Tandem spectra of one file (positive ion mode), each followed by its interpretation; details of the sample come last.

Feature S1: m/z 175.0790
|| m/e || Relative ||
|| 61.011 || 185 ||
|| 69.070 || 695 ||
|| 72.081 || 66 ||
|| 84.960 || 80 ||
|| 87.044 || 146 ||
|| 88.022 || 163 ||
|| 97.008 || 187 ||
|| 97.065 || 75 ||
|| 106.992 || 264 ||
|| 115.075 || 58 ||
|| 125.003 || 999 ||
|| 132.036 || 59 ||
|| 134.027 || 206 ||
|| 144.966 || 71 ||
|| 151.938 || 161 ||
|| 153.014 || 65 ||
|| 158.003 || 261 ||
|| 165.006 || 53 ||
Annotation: Ion formula probably C8H15O2S+. This spectrum alone may not be enough to confirm it. Some main peaks are unassigned, so the spectrum may be mixed. Retention time: 1.9 min.

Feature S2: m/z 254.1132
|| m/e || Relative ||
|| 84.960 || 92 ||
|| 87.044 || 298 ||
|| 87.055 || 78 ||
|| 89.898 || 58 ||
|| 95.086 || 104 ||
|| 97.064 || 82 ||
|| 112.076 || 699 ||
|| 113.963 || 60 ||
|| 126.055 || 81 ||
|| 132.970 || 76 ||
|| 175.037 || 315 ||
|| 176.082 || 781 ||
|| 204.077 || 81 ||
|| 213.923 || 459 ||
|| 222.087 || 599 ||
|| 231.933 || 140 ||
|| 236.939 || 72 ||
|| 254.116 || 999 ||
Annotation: Mass differences fit CH4O to 222.087. By mass alone: 126.055 C6H8NO2+, 112.076 C6H10NO+, 95.086 C7H11+, 87.055 C3H7N2O+, 87.044 C4H7O2+. Candidate ion formulas, none certain: C11H16N3O4+ 0.72. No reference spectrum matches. Retention time: 0.8 min.

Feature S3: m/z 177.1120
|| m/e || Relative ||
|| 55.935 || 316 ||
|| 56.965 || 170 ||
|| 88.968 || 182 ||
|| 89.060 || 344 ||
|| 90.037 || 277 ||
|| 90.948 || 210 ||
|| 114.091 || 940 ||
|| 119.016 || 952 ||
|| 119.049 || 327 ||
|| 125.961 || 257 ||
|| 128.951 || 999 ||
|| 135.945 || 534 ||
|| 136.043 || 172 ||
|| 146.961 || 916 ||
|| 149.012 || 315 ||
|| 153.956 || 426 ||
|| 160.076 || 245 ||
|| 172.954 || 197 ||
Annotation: Likely inorganic or metal-containing ion. A better scan would help confirm this. Retention time: 0.5 min.

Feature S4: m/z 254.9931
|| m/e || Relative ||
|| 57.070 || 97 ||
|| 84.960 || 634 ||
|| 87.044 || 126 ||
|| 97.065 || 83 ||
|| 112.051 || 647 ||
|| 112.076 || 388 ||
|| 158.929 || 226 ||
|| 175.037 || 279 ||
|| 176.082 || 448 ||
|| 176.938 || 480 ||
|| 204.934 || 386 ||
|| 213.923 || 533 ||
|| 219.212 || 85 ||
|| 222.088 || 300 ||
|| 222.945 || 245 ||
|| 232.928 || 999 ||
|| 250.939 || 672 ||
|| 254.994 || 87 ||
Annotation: Mass differences fit SO3 to 175.037. Formula: undetermined. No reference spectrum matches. Retention time: 0.8 min.

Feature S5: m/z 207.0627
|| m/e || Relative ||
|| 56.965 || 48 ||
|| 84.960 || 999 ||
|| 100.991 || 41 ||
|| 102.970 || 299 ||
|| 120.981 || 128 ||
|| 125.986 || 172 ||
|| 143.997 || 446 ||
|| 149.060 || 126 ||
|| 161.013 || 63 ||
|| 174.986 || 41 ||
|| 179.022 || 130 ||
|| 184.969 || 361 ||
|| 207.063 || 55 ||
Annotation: The ion is C9H12NaO4+. This ion alone may not settle the call. Some main peaks are unassigned, so the spectrum may be mixed. Retention time: 1.5 min.

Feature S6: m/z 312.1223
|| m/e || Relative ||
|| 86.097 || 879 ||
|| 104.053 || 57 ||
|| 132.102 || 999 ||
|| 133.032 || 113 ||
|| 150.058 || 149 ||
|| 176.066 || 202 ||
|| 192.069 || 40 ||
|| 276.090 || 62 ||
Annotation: By mass alone: 132.102 C6H14NO2+, 86.097 C5H12N+. Candidate ion formulas, none certain: C10H22N3O6S+ 0.36; C18H18NO4+ 0.14. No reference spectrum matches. Retention time: 0.4 min.

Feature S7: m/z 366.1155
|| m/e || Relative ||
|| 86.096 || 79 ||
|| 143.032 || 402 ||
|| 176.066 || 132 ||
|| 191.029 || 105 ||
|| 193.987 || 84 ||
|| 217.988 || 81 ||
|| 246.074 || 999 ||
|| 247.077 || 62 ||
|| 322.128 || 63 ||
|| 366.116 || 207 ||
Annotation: Ion formula probably C15H21NNaO8+. A better scan would help confirm this. Retention time: 0.4 min.

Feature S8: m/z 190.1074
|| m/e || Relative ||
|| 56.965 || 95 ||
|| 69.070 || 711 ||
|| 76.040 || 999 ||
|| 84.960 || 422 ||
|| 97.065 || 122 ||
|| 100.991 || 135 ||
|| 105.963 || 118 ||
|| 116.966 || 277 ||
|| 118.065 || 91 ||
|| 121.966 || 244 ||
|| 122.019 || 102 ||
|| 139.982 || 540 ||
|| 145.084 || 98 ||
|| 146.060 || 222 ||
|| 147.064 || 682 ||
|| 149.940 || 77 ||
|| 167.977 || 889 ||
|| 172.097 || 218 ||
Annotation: Mass differences fit H2O to 172.097. The ion is C8H16NO4+. Some main peaks are unassigned, so the spectrum may be mixed. Retention time: 0.8 min.
